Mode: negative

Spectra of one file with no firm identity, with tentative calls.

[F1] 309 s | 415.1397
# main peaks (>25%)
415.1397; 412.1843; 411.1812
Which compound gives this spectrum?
Ion formula C22H23O8-; adduct and structure open. A better scan would help confirm this. Much of the strong signal is not assigned to this ion.

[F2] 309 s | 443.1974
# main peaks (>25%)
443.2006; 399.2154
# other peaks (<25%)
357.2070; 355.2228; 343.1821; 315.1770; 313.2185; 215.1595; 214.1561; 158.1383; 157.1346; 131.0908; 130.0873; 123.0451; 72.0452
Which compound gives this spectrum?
Small ions: 157.1346 C8H17N2O-, 130.0873 C6H12NO2-, 123.0451 C7H7O2-, 72.0452 C3H6NO-.

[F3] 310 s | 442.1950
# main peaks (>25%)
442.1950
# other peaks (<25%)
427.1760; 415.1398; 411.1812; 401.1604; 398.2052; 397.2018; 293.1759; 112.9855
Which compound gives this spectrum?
Likely formula C25H30O7 ([M-H]-, ion C25H29O7-). The selected precursor is its M+1 isotope peak. Confidence 0.87.

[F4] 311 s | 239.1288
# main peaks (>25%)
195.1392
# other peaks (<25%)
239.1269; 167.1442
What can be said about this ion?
Likely formula C13H20O4 ([M-H]-, ion C13H19O4-). Confidence 0.99.
Peak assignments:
  167.1442 C11H19O- (C2O3 lost)
  195.1392 C12H19O2- (CO2 lost)
  239.1269 precursor
Ranked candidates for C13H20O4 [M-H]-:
  CC(C)CC(=O)C1=C(O)C(CC(C)C)OC1=O 0.08
  2-heptyl-4-methylidene-5-oxooxolane-3-carboxylic acid, C=C1C(=O)OC(CCCCCCC)C1C(=O)O 0.03
  none of these 0.89

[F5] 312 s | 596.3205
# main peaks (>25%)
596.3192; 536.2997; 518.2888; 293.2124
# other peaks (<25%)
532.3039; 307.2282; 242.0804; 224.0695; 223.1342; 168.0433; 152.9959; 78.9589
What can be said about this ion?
A weak lead: LPC 18:2;O2, C26H50NO9P, [M+HCOO]-. Confidence 0.76.
Peak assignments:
  78.9589 O3P-
  152.9959 C3H6O5P-
  168.0433 C4H11NO4P-
  223.1342 C13H19O3-
  224.0695 C7H15NO5P-
  242.0804 C7H17NO6P-
  293.2124 C18H29O3-
  307.2282 C19H31O3-
  518.2888 C25H45NO8P- (C2H6O3 lost)
  532.3039 C26H47NO8P- (CH2O2 + H2O lost)
  536.2997 C25H47NO9P- (C2H4O2 lost)
  596.3192 precursor

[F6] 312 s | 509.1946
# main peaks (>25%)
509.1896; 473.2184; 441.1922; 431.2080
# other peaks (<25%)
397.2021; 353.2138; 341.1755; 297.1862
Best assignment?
Candidate ion formulas, none certain: C26H34ClO8- (91% of fragment height). Precursor loses HCl to 473.2184.

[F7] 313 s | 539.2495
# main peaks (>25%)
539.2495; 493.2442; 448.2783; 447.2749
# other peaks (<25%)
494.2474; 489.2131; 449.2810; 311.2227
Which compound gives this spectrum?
Tentative composition C27H39O11-. Confidence 0.64.
Peak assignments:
  311.2227 C18H31O4-
  493.2442 C26H37O9- (CH2O2 lost)
  539.2495 precursor

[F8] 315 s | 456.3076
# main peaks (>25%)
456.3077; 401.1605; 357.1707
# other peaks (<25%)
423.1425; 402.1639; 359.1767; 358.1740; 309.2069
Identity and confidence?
Ion formula C23H42N3O6-; adduct and structure open. A better scan would help confirm this. Much of the strong signal is not assigned to this ion.

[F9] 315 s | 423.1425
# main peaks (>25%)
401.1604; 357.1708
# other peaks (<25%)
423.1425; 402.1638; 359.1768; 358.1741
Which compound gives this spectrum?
Ion formula C22H24NaO7-; adduct and structure open. Another ion of the same compound would help confirm this. Much of the strong signal is not assigned to this ion.

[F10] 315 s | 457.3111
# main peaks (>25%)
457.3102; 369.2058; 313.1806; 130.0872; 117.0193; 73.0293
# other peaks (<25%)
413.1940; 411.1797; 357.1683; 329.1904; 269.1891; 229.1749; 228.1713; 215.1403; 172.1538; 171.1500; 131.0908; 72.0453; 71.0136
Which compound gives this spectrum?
Likely formula C23H43N3O6 ([M-H]-, ion C23H42N3O6-). The selected precursor is its M+1 isotope peak. Confidence 0.83.

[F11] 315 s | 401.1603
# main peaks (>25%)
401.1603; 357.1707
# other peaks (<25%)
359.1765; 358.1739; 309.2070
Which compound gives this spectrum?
Tentative composition C22H25O7-. Confidence 0.57.
Peak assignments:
  357.1707 C21H25O5- (CO2 lost)
  401.1603 precursor

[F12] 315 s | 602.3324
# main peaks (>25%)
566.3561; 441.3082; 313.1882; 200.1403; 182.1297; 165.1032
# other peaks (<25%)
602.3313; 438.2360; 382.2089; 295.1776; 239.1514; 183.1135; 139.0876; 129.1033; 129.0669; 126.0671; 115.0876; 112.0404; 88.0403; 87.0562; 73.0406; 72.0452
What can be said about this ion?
Tentative composition C28H49ClN5O7-. Confidence 0.66.
Peak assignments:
  72.0452 C3H6NO-
  73.0406 C2H5N2O-
  87.0562 C3H7N2O-
  88.0403 C3H6NO2-
  112.0404 C5H6NO2-
  115.0876 C5H11N2O-
  126.0671 C5H8N3O-
  129.0669 C5H9N2O2-
  129.1033 C6H13N2O-
  139.0876 C7H11N2O-
  165.1032 C9H13N2O-
  182.1297 C9H16N3O-
  183.1135 C9H15N2O2-
  200.1403 C9H18N3O2-
  239.1514 C11H19N4O2-
  295.1776 C14H23N4O3-
  313.1882 C14H25N4O4-
  382.2089 C17H28N5O5-
  438.2360 C20H32N5O6-
  441.3082 C22H41N4O5-
  566.3561 C28H48N5O7- (HCl lost)
  602.3313 precursor

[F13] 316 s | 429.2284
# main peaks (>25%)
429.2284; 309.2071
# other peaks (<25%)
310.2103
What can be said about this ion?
Tentative composition C25H33O6-. Confidence 0.57.
Peak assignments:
  309.2071 C18H29O4-
  429.2284 precursor

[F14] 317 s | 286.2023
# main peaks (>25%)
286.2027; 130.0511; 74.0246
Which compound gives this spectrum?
A weak lead: FA 13:0;O amide of glycine, C15H29NO4, [M-H]-. Confidence 0.54.
Peak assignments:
  74.0246 C2H4NO2-
  130.0511 C5H8NO3-
  286.2027 precursor

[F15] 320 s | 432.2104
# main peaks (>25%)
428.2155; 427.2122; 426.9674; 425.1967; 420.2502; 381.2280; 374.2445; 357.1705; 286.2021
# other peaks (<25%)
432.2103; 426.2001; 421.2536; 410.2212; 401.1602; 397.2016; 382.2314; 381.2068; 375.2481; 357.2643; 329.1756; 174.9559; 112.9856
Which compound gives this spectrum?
Tentative composition C24H31O7-. The selected precursor is its M+1 isotope peak.

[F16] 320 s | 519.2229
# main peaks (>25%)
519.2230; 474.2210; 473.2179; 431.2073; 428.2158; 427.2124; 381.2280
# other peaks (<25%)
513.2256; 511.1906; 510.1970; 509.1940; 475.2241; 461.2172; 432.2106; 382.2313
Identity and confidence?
Tentative composition C27H35O10-. Confidence 0.51.
Peak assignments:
  427.2124 C25H31O6- (C2H4O4 lost)
  431.2073 C24H31O7- (C3H4O3 lost)
  461.2172 C25H33O8- (C2H2O2 lost)
  473.2179 C26H33O8- (CH2O2 lost)
  519.2230 precursor

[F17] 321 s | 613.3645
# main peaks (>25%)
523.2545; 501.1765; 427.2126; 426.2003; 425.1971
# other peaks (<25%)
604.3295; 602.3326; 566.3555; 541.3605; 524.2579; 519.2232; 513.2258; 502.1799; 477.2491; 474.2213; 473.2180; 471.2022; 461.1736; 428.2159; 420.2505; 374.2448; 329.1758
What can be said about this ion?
Ion formula C29H50N5O9-; adduct and structure open. The selected precursor is its M+1 isotope peak.

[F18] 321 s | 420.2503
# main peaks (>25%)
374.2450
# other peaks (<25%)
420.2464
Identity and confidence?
Tentative composition C22H34N3O5-. Class: Benzene and substituted derivatives. Another ion of the same compound would help confirm this. Confidence 0.88.
Peak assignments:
  374.2450 C21H32N3O3- (CH2O2 lost)
  420.2464 precursor

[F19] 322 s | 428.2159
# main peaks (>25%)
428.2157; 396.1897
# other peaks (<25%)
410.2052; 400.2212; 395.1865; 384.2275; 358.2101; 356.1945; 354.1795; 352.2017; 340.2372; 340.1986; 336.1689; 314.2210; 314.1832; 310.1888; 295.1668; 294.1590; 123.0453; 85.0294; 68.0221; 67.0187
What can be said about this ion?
Ion formula C25H31O6-; adduct and structure open. The selected precursor is its M+1 isotope peak.

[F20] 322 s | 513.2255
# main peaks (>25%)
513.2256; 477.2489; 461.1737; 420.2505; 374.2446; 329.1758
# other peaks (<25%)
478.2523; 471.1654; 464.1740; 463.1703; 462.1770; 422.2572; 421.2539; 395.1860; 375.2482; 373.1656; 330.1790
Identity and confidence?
Ion formula C26H38ClO8-; adduct and structure open. Another ion of the same compound would help confirm this.

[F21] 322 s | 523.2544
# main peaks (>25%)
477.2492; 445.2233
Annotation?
Ion formula C27H39O10-; adduct and structure open. Confidence 1.00.
Peak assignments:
  445.2233 C25H33O7- (C2H6O3 lost)
  477.2492 C26H37O8- (CH2O2 lost)

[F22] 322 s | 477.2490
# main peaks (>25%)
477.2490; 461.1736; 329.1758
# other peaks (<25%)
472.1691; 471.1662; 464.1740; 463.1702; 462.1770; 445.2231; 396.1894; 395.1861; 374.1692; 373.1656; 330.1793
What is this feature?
Ion formula C26H37O8-; adduct and structure open. A better scan would help confirm this. Confidence 0.98.
Peak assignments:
  329.1758 C20H25O4-
  373.1656 C21H25O6-
  395.1861 C24H27O5- (C2H10O3 lost)
  445.2231 C25H33O7- (CH4O lost)
  477.2490 precursor
